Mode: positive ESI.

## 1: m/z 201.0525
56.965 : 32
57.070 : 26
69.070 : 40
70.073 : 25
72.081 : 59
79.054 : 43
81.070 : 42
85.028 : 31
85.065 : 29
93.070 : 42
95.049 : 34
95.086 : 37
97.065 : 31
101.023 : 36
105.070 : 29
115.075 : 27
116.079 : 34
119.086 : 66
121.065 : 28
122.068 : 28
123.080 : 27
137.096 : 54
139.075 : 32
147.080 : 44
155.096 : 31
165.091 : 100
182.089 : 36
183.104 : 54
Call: Ion formula probably C10H10NaO3+. This ion alone may not settle the call. Some main peaks are unassigned, so the spectrum may be mixed. Observed at 2.4 min.

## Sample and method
Sample origin: Alternaria
Mass spectrometer: Q Exactive
Run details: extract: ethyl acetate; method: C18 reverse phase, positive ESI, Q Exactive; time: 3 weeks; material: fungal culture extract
Dataset: Chemical and Genetic Fungal Diversity
